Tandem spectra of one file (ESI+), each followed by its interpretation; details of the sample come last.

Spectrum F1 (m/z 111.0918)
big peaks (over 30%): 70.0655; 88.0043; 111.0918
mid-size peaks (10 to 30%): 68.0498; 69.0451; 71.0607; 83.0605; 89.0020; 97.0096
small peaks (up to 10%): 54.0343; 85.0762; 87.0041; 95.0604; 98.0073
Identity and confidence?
Composition C6H11N2+; not identified further. Retention 7.0 min.
Peak assignments: 111.0918 = precursor | 95.0604 = C5H7N2+ (loss of CH4) | 85.0762 = C4H9N2+ (loss of C2H2) | 83.0605 = C4H7N2+ (loss of C2H4) | 71.0607 = C3H7N2+ (loss of C3H4) | 70.0655 = C4H8N+ (loss of C2H3N) | 69.0451 = C3H5N2+ (loss of C3H6) | 68.0498 = C4H6N+ (loss of C2H5N) | 54.0343 = C3H4N+ (loss of C3H7N)

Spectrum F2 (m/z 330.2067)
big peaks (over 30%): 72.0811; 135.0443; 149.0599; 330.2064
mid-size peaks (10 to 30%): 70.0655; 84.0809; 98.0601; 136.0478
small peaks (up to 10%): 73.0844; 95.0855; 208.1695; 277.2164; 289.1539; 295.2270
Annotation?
[M+H]+ of C20H27NO3; best candidate, uncertain: Piperamide-C9:1, O=C(CCCCCCC=Cc1ccc2c(c1)OCO2)N1CCCC1. Likely class: Benzodioxoles. Retention 5.3 min.
Chance of each structure for C20H27NO3 [M+H]+: Piperamide-C9:1, O=C(CCCCCCC=Cc1ccc2c(c1)OCO2)N1CCCC1: 0.60 | CC(C)CNC(=O)C=CCCCC=CCc1ccc2c(c1)OCO2: 0.04 | none of these: 0.36
Peak assignments: 330.2064 = precursor | 208.1695 = C13H22NO+ | 149.0599 = C9H9O2+ | 135.0443 = C8H7O2+ | 98.0601 = C5H8NO+ | 95.0855 = C7H11+ | 84.0809 = C5H10N+ | 72.0811 = C4H10N+ | 70.0655 = C4H8N+

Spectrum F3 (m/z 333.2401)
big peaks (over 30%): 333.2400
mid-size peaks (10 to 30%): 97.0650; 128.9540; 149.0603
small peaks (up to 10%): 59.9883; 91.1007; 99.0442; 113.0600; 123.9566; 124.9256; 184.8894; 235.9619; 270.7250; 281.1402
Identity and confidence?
Composition C19H34NaO3+; not identified further. This ion alone may not settle the call. Retention 6.6 min.

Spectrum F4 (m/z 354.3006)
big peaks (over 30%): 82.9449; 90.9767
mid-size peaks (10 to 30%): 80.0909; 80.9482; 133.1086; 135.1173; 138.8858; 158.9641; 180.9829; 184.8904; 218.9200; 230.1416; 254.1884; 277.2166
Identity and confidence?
Ion formula probably C21H40NO3+. Some main peaks are unassigned, so the spectrum may be mixed. Retention 6.4 min.

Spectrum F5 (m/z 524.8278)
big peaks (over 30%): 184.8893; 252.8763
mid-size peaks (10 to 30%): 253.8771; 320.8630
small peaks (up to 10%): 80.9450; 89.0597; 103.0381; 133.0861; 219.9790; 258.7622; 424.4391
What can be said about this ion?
Reads as inorganic or metal-containing ion. This scan alone may not settle the call. Retention 6.9 min.

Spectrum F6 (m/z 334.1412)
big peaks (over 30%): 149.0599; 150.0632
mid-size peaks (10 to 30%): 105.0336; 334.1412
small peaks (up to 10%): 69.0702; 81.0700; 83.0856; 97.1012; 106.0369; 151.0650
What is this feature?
[M+Na]+ of C19H21NO3; best candidate, uncertain: Piperettine, O=C(C=CC=CC=Cc1ccc2c(c1)OCO2)N1CCCCC1. Likely class: Benzodioxoles. This ion alone may not settle the call. Retention 5.0 min.
Peak assignments: 334.1412 = precursor | 149.0599 = C9H9O2+ | 105.0336 = C7H5O+

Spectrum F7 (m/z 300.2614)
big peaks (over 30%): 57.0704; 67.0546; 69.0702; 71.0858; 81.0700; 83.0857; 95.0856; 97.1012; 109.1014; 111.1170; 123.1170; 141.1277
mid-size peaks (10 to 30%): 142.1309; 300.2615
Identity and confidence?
Likely formula C18H34O3 ([M+H]+, ion C18H35O3+). The selected precursor is its M+1 isotope peak. Retention 6.1 min.

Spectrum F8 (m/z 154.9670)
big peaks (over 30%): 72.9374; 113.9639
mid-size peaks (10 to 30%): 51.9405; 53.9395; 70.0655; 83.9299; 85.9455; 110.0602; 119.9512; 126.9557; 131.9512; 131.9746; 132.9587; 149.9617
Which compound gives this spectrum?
Reads as inorganic or metal-containing ion. Retention 9.3 min.

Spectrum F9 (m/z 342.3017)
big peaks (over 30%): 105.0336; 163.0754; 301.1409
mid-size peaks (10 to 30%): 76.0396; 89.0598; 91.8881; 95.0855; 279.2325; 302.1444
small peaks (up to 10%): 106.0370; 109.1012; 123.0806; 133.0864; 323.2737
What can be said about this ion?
Ion formula probably C20H40NO3+. Retention 5.8 min.

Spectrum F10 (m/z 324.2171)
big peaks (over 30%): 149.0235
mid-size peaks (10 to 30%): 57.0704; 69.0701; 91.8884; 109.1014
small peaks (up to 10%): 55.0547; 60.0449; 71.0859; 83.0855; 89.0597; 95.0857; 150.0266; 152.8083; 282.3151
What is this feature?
Likely formula C18H26O4 ([M+NH4]+, ion C18H30NO4+). Retention 5.8 min.
Peak assignments: 149.0235 = C8H5O3+ | 109.1014 = C8H13+ | 95.0857 = C7H11+ | 83.0855 = C6H11+ | 71.0859 = C5H11+ | 69.0701 = C5H9+ | 57.0704 = C4H9+ | 55.0547 = C4H7+

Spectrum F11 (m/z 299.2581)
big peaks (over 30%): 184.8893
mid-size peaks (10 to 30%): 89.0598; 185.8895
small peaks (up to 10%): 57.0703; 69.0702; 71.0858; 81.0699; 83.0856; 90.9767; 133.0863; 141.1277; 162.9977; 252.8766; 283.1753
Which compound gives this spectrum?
Composition C18H35O3+; not identified further. Some main peaks are unassigned, so the spectrum may be mixed. Retention 6.9 min.

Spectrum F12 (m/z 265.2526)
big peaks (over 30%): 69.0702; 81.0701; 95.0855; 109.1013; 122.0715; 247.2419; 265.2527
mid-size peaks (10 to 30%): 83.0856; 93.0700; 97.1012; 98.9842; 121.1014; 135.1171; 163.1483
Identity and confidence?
Composition C18H33O+; not identified further. Retention 6.0 min.
Peak assignments: 265.2527 = precursor | 247.2419 = C18H31+ (loss of H2O) | 163.1483 = C12H19+ | 135.1171 = C10H15+ | 121.1014 = C9H13+ | 109.1013 = C8H13+ | 97.1012 = C7H13+ | 95.0855 = C7H11+ | 93.0700 = C7H9+ | 83.0856 = C6H11+ | 81.0701 = C6H9+ | 69.0702 = C5H9+

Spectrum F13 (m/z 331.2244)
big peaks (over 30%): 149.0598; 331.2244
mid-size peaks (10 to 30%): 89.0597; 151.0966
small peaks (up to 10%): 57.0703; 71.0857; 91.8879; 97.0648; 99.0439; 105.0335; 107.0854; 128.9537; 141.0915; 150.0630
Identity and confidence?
Ion formula probably C19H32NaO3+. This ion alone may not settle the call. Retention 6.4 min.
Peak assignments: 331.2244 = precursor | 149.0598 = C9H9O2+ | 141.0915 = C8H13O2+ | 107.0854 = C8H11+ | 105.0335 = C7H5O+ | 99.0439 = C5H7O2+ | 97.0648 = C6H9O+ | 71.0857 = C5H11+ | 57.0703 = C4H9+

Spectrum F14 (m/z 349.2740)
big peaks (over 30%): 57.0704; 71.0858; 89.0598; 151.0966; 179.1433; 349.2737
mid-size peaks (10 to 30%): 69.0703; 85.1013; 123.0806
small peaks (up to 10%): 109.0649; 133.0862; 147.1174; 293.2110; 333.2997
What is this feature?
Ion formula probably C22H37O3+. Retention 6.0 min.
Peak assignments: 349.2737 = precursor | 293.2110 = C18H29O3+ (loss of C4H8) | 179.1433 = C12H19O+ | 147.1174 = C11H15+ | 123.0806 = C8H11O+ | 109.0649 = C7H9O+ | 85.1013 = C6H13+ | 71.0858 = C5H11+ | 69.0703 = C5H9+ | 57.0704 = C4H9+

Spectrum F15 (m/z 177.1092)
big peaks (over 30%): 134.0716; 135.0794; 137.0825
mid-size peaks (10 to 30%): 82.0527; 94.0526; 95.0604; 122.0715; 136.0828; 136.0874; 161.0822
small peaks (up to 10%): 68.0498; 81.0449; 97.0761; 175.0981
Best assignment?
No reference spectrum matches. No formula scored well. Small ions: 97.0761 C5H9N2+, 95.0604 C5H7N2+. Retention 8.1 min.

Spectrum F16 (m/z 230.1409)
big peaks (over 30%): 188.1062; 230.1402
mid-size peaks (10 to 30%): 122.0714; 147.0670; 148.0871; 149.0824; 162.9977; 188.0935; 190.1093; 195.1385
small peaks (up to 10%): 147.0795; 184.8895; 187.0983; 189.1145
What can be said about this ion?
Likely formula C12H15N5 ([M+H]+, ion C12H16N5+). This scan alone may not settle the call. Retention 7.5 min.
Peak assignments: 230.1402 = precursor | 190.1093 = C9H12N5+ (loss of C3H4) | 189.1145 = C10H13N4+ (loss of C2H3N) | 188.1062 = C10H12N4+• | 188.0935 = C9H10N5+ (loss of C3H6) | 187.0983 = C10H11N4+ (loss of C2H5N) | 149.0824 = C7H9N4+ (loss of C5H7N) | 148.0871 = C8H10N3+ (loss of C4H6N2) | 147.0795 = C8H9N3+• | 147.0670 = C7H7N4+ (loss of C5H9N) | 122.0714 = C6H8N3+

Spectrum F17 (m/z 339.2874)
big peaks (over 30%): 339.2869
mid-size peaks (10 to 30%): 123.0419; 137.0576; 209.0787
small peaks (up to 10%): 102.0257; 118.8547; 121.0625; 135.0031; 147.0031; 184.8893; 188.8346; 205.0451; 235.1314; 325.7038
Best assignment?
Composition C19H40NaO3+; not identified further. This ion alone may not settle the call. Retention 7.1 min.

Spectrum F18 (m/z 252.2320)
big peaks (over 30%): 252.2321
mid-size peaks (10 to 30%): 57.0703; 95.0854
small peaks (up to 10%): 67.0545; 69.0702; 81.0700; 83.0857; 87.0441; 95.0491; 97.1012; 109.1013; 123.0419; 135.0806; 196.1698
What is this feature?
Likely formula C16H29NO ([M+H]+, ion C16H30NO+). Retention 5.9 min.
Peak assignments: 252.2321 = precursor | 196.1698 = C12H22NO+ (loss of C4H8) | 135.0806 = C9H11O+ | 109.1013 = C8H13+ | 97.1012 = C7H13+ | 95.0854 = C7H11+ | 95.0491 = C6H7O+ | 83.0857 = C6H11+ | 81.0700 = C6H9+ | 69.0702 = C5H9+ | 67.0545 = C5H7+ | 57.0703 = C4H9+

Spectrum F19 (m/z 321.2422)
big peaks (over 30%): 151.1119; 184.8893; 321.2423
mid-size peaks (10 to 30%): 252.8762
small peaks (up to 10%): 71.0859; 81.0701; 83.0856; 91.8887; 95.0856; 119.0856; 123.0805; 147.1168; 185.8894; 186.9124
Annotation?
Likely formula C20H32O3 ([M+H]+, ion C20H33O3+). Retention 6.3 min.

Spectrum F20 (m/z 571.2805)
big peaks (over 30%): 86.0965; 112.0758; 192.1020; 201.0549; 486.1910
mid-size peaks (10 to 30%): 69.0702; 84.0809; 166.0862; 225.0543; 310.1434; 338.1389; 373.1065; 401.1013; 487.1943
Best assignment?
[M+H]+ of C34H38N2O6; a weak lead is O=C(C=CC1C(C(=O)N2CCCCC2)C(C=Cc2ccc3c(c2)OCO3)C1c1ccc2c(c1)OCO2)N1CCCCC1 or something close to it. Likely class: Benzodioxoles. Retention 5.5 min.
Chance of each structure for C34H38N2O6 [M+H]+: O=C(C1C=CC(c2ccc3c(c2)OCO3)C(C=Cc2ccc3c(c2)OCO3)C1C(=O)N1CCCCC1)N1CCCCC1: 0.14 | O=C(C1C=CC(c2ccc3c(c2)OCO3)C(C(=O)N2CCCCC2)C1C=Cc1ccc2c(c1)OCO2)N1CCCCC1: 0.05 | O=C(C=CC1C(C(=O)N2CCCCC2)C(C=Cc2ccc3c(c2)OCO3)C1c1ccc2c(c1)OCO2)N1CCCCC1: 0.03 | O=C(C=CC1C(C(=O)N2CCCCC2)C=CC(c2ccc3c(c2)OCO3)C1c1ccc2c(c1)OCO2)N1CCCCC1: 0.03 | none of these: 0.75
Peak assignments: 486.1910 = C29H28NO6+ (loss of C5H11N) | 401.1013 = C24H17O6+ | 373.1065 = C23H17O5+ | 338.1389 = C20H20NO4+ | 310.1434 = C19H20NO3+ | 225.0543 = C14H9O3+ | 201.0549 = C12H9O3+ | 192.1020 = C11H14NO2+ | 166.0862 = C9H12NO2+ | 112.0758 = C6H10NO+ | 86.0965 = C5H12N+ | 84.0809 = C5H10N+ | 69.0702 = C5H9+

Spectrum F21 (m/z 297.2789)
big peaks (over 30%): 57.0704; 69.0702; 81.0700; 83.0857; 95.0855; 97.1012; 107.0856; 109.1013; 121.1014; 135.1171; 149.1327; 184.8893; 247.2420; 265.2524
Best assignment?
Composition C19H37O2+; not identified further. Retention 6.7 min.
Peak assignments: 265.2524 = C18H33O+ (loss of CH4O) | 247.2420 = C18H31+ (loss of CH6O2) | 149.1327 = C11H17+ | 135.1171 = C10H15+ | 121.1014 = C9H13+ | 109.1013 = C8H13+ | 107.0856 = C8H11+ | 97.1012 = C7H13+ | 95.0855 = C7H11+ | 83.0857 = C6H11+ | 81.0700 = C6H9+ | 69.0702 = C5H9+ | 57.0704 = C4H9+

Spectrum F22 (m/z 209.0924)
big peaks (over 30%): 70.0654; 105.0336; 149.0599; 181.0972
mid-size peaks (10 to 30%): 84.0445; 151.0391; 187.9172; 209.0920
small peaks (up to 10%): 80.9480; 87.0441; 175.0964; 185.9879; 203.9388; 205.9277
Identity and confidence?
Ion formula probably C10H13N2O3+. Retention 9.4 min.
Peak assignments: 209.0920 = precursor | 181.0972 = C9H13N2O2+ (loss of CO) | 151.0391 = C8H7O3+ (loss of C2H6N2) | 149.0599 = C9H9O2+ (loss of CH4N2O) | 105.0336 = C7H5O+ | 87.0441 = C4H7O2+ | 84.0445 = C4H6NO+ | 70.0654 = C4H8N+

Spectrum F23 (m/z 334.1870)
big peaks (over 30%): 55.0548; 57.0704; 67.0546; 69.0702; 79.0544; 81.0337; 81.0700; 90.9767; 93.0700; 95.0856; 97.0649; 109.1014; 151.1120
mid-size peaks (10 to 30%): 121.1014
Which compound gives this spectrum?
Likely formula C15H24O7 ([M+NH4]+, ion C15H28NO7+). This scan alone may not settle the call. Retention 7.0 min.
Peak assignments: 151.1120 = C10H15O+ | 121.1014 = C9H13+ | 109.1014 = C8H13+ | 97.0649 = C6H9O+ | 95.0856 = C7H11+ | 93.0700 = C7H9+ | 81.0700 = C6H9+ | 81.0337 = C5H5O+ | 79.0544 = C6H7+ | 69.0702 = C5H9+ | 67.0546 = C5H7+ | 57.0704 = C4H9+ | 55.0548 = C4H7+

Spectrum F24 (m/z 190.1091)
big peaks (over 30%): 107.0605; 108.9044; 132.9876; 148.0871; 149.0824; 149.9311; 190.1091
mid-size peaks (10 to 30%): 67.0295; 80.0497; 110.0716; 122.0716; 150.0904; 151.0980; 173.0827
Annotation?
Ion formula probably C9H12N5+. This scan alone may not settle the call. Retention 7.0 min.
Peak assignments: 190.1091 = precursor | 173.0827 = C9H9N4+ (loss of NH3) | 151.0980 = C7H11N4+ (loss of C2HN) | 150.0904 = C7H10N4+• | 149.0824 = C7H9N4+ (loss of C2H3N) | 148.0871 = C8H10N3+ (loss of CH2N2) | 122.0716 = C6H8N3+ (loss of C3H4N2) | 110.0716 = C5H8N3+ (loss of C4H4N2) | 107.0605 = C6H7N2+ (loss of C3H5N3) | 80.0497 = C5H6N+ | 67.0295 = C3H3N2+

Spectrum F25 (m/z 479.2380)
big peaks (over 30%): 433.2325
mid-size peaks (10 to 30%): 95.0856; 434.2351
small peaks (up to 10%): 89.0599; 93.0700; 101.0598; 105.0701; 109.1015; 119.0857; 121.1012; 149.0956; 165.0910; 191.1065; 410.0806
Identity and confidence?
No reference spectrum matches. No formula scored well. Mass differences fit CH2O2 to 433.2325. Small ions: 121.1012 C9H13+, 119.0857 C9H11+, 109.1015 C8H13+, 105.0701 C8H9+, 101.0598 C5H9O2+, 95.0856 C7H11+, 93.0700 C7H9+, 89.0599 C4H9O2+. Retention 4.8 min.

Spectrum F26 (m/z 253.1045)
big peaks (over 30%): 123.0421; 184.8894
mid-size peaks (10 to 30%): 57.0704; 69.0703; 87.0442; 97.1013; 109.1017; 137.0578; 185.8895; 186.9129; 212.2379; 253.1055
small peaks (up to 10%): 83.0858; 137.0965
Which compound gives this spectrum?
Ion formula probably C11H18NaO5+. This spectrum alone may not be enough to confirm it. Retention 6.3 min.

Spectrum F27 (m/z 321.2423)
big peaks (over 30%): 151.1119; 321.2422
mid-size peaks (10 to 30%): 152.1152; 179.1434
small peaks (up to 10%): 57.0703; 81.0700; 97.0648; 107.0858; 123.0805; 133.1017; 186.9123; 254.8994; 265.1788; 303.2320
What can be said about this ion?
[M+H]+ of C20H32O3; a weak lead is 11-(3,4-dimethyl-5-propylfuran-2-yl)undec-10-enoic acid, CCCc1oc(C=CCCCCCCCCC(=O)O)c(C)c1C or something close to it. Retention 5.5 min.
Chance of each structure for C20H32O3 [M+H]+: 11-(3,4-dimethyl-5-propylfuran-2-yl)undec-10-enoic acid, CCCc1oc(C=CCCCCCCCCC(=O)O)c(C)c1C: 0.57 | none of these: 0.43
Peak assignments: 321.2422 = precursor | 303.2320 = C20H31O2+ (loss of H2O) | 179.1434 = C12H19O+ | 151.1119 = C10H15O+ | 133.1017 = C10H13+ | 123.0805 = C8H11O+ | 107.0858 = C8H11+ | 97.0648 = C6H9O+ | 81.0700 = C6H9+ | 57.0703 = C4H9+

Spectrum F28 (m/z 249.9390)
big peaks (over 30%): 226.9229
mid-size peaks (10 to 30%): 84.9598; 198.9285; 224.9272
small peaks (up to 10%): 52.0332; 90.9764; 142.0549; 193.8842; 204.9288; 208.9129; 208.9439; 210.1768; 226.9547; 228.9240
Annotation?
Reads as inorganic or metal-containing ion. Retention 8.5 min.
